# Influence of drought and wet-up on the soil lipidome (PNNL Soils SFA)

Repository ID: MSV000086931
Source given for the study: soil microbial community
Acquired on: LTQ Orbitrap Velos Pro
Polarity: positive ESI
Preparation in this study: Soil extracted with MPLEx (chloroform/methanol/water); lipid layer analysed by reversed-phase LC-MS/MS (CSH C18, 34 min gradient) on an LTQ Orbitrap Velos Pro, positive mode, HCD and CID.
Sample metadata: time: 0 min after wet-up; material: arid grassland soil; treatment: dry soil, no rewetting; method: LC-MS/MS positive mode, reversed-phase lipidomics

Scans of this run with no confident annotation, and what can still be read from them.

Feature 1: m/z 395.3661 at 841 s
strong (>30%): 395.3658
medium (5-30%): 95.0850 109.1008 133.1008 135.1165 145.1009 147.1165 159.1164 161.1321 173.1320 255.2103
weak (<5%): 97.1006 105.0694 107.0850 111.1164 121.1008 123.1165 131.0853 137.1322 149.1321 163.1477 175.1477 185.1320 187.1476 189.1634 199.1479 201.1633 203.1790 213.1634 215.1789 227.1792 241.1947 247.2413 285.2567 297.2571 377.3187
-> Best ion formula, uncertain: C29H47+. (p = 0.88).
Candidates, with the chance of each: Ikshusterol, CCC(CCC(C)C1CCC2C3C(O)C=C4CC(O)CCC4(C)C3CCC12C)C(C)C as [M+H-2H2O]+, p=19%; Stigmast-4-ene-3,6-diol, CCC(CCC(C)C1CCC2C3CC(O)C4=CC(O)CCC4(C)C3CCC12C)C(C)C as [M+H-2H2O]+, p=4%; CCC(CCC(C)C1CCC2C3C=CC4=CC=CCC4(C)C3CCC12C)C(C)C as [M+H]+, p=4%; something else, p=73%

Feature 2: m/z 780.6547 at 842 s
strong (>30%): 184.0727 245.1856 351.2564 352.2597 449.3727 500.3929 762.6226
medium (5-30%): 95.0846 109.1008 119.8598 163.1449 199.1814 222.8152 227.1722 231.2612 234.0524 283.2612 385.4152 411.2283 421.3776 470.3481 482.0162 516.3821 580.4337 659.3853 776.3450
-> By mass alone: 109.1008 C8H13+, 95.0846 C7H11+. No confident formula. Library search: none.

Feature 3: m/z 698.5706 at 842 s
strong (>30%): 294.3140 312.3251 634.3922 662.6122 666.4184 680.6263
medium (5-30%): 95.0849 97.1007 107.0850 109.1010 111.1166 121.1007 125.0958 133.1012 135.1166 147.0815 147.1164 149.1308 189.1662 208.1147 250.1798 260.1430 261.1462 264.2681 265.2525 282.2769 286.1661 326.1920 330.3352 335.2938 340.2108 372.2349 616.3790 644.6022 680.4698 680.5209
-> By mass alone: 135.1166 C10H15+, 125.0958 C8H13O+, 121.1007 C9H13+, 111.1166 C8H15+, 109.1010 C8H13+, 107.0850 C8H11+, 97.1007 C7H13+, 95.0849 C7H11+. No confident formula. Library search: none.

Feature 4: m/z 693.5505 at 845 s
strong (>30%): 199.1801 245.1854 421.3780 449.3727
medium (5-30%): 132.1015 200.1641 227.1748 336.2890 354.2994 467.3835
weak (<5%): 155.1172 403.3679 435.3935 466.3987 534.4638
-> By mass alone: 132.1015 C6H14NO2+. Formula candidates: C37H78N2O7P+ (score 0.17, explains 98%). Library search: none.

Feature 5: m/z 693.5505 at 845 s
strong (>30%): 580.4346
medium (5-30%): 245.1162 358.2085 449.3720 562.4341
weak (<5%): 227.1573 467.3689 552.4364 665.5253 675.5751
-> Formula candidates: C37H78N2O7P+ (score 0.41, explains 79%). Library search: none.

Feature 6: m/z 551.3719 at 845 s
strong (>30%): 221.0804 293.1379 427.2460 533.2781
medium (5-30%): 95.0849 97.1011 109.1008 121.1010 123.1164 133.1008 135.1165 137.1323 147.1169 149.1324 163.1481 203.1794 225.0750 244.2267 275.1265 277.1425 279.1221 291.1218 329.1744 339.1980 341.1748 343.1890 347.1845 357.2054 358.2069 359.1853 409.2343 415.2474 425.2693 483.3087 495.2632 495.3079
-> Precursor loses C4H8 to 495.3079, C5H8 to 483.3087. Best ion formula, uncertain: C35H51O5+. (p = 0.72).
Candidates for C35H50O5 [M+H]+, with the chance of each: CC(C)=CCCC1(C)C(CC=C(C)C)CC2(CC=C(C)C)C(=O)C1(C(=O)C(C)C)C(=O)C1=C2OC(C)(C)C2OC12 (in silico), p=6%; CC(C)=CCCC(C)=CCC12CC3C(C4OC4(C)C)C(CC=C(C)C)(C1=O)C(=O)C(C(=O)C(C)C)(C2=O)C3(C)C, p=4%; something else, p=90%

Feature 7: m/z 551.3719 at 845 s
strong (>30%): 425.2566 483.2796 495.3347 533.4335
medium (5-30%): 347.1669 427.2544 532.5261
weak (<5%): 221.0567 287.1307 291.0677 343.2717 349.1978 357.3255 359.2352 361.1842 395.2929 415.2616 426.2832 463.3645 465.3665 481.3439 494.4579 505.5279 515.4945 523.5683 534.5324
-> Best ion formula, uncertain: C35H51O5+. This scan alone may not settle the call. Some main peaks are unassigned, so the spectrum may be mixed.

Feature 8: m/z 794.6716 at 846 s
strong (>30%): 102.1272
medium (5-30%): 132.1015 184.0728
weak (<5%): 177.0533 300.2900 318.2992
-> By mass alone: 132.1015 C6H14NO2+, 102.1272 C6H16N+. No confident formula. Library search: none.

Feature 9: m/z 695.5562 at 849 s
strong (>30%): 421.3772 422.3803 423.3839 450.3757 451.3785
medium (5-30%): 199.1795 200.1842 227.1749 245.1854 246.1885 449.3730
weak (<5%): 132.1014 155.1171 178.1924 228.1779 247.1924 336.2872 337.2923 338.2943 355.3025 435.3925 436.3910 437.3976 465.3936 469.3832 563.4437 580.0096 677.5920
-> Likely inorganic or metal-containing ion. This scan alone may not settle the call. (p = 0.78)

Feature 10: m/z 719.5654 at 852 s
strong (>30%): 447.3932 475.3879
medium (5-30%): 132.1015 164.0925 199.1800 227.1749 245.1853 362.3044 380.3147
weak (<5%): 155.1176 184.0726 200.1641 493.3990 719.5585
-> By mass alone: 164.0925 C7H10N5+, 132.1015 C6H14NO2+. Formula candidates: C39H80N2O7P+ (score 0.22, explains 96%). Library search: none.

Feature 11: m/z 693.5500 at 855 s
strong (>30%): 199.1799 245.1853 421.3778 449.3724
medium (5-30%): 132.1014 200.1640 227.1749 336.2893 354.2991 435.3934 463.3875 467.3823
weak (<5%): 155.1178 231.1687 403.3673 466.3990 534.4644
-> By mass alone: 132.1014 C6H14NO2+. Formula candidates: C37H78N2O7P+ (score 0.12, explains 98%). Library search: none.

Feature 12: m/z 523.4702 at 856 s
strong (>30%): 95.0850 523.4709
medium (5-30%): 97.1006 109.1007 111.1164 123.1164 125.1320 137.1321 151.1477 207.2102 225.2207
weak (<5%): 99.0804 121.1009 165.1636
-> Best ion formula, uncertain: C33H63O4+.

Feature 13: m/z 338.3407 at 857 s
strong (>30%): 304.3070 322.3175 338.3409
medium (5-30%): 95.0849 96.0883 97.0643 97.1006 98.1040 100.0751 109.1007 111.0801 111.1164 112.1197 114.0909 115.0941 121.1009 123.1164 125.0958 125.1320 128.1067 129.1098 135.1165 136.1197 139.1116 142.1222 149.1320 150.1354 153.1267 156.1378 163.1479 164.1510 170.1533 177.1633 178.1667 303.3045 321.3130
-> Precursor loses H2O + NH3 to 303.3045. Ion formula C22H44NO+; adduct and structure open. (p = 0.92)

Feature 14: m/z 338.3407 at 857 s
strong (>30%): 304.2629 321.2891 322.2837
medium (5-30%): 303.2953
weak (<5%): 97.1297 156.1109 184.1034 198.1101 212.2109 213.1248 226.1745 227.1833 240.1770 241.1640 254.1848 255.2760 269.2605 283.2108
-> Best ion formula, uncertain: C22H44NO+. This scan alone may not settle the call. Some main peaks are unassigned, so the spectrum may be mixed.

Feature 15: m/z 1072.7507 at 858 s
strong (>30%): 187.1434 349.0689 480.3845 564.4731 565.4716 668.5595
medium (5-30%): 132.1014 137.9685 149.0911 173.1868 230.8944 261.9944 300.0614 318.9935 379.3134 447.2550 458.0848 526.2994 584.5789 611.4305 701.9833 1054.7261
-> By mass alone: 149.0911 C5H13N2O3+, 132.1014 C6H14NO2+. No confident formula. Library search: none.

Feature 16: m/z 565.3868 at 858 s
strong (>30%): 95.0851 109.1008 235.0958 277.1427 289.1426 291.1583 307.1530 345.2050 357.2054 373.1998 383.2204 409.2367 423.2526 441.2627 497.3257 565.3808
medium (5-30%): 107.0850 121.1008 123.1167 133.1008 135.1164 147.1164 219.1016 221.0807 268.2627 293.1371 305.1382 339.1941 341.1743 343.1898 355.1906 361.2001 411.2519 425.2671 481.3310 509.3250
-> Precursor loses C4H8 to 509.3250, C5H8 to 497.3257. By mass alone: 147.1164 C11H15+, 135.1164 C10H15+, 133.1008 C10H13+, 123.1167 C9H15+, 121.1008 C9H13+, 109.1008 C8H13+, 107.0850 C8H11+, 95.0851 C7H11+. Formula candidates: C36H53O5+ (score 0.78, explains 100%). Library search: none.
